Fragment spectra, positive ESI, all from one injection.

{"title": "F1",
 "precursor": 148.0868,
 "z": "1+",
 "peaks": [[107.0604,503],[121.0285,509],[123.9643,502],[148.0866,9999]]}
Best ion formula, uncertain: C8H10N3+. May be an in-source fragment. Observed at 7.7 min.

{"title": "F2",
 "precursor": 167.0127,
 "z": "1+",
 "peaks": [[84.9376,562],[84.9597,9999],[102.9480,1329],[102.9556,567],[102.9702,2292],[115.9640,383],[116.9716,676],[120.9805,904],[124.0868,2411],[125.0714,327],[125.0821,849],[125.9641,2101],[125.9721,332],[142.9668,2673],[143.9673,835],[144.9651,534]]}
Reads as inorganic or metal-containing ion. Observed at 7.7 min.

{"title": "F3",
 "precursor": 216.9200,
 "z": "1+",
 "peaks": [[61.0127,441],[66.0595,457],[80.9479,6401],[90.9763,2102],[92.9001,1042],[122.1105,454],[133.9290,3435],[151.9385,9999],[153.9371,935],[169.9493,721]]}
Reads as inorganic or metal-containing ion. Observed at 7.7 min.

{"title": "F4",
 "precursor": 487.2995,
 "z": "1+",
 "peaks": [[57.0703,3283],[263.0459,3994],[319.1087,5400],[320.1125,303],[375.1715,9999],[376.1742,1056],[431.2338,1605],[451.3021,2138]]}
[M+H]+ of C29H43O4P; best candidate, uncertain: CC(C)(C)c1cc2c(c(C(C)(C)C)c1)OP(=O)(O)Oc1c(cc(C(C)(C)C)cc1C(C)(C)C)C2. Class: Organic phosphoric acids and derivatives. Observed at 7.6 min.
Peak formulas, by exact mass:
  57.0703: C4H9+
  263.0459: C13H12O4P+
  319.1087: C17H20O4P+
  375.1715: C21H28O4P+
  431.2338: C25H36O4P+ loss of C4H8
Ranked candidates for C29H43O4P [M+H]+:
  52% CC(C)(C)c1cc2c(c(C(C)(C)C)c1)OP(=O)(O)Oc1c(cc(C(C)(C)C)cc1C(C)(C)C)C2
  4% CC(C)(C)c1ccc2c(C(C)(C)C)c1Cc1c(C(C)(C)C)ccc(c1C(C)(C)C)OP(=O)(O)O2
  4% COP1(=O)Oc2c(cc(C(C)(C)C)cc2C(C)(C)C)-c2cc(C(C)(C)C)cc(C(C)(C)C)c2O1
  4% CC(C)(C)c1cc2c(c(C(C)(C)C)c1)Cc1c(cc(C(C)(C)C)cc1C(C)(C)C)OP(=O)(O)O2
  36% other

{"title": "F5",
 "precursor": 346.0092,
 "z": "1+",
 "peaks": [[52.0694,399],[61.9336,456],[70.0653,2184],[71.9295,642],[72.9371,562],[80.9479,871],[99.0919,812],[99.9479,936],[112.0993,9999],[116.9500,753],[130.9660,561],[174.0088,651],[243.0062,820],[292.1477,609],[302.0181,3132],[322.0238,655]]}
Fragments with one fitting formula: 99.0919 C5H11N2+, 70.0653 C4H8N+. Commonly read as 70.0653 (proline immonium), though other structures fit. No confident formula. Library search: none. Observed at 7.6 min.

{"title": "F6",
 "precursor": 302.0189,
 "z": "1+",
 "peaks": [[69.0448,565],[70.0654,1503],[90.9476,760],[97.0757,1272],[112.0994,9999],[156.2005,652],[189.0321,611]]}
Fragments with one fitting formula: 97.0757 C5H9N2+, 70.0654 C4H8N+, 69.0448 C3H5N2+. Commonly read as 70.0654 (proline immonium), though other structures fit. No confident formula. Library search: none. Observed at 7.7 min.

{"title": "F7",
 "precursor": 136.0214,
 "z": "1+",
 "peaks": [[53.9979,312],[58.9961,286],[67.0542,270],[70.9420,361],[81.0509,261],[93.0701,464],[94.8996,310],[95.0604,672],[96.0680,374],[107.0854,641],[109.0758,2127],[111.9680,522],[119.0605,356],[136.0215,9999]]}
Reads as inorganic or metal-containing ion. This scan alone may not settle the call. Observed at 7.7 min.

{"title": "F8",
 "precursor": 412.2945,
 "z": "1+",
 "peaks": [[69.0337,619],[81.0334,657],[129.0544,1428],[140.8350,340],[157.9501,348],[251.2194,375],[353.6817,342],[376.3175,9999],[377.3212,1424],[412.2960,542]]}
Precursor loses HCl to 376.3175. Fragments with one fitting formula: 129.0544 C6H9O3+, 81.0334 C5H5O+, 69.0337 C4H5O+. No confident formula. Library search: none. Observed at 7.7 min.

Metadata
Organism: Homo sapiens
MS platform: Q Exactive
Run details: clinical group: healthy baseline; method: C18 positive mode Q Exactive; extract: methanol-water (4:1); time: Visit1; sampling clock time: 8:05; material: blood plasma
Dataset: ONR Primary - Human-Plasma
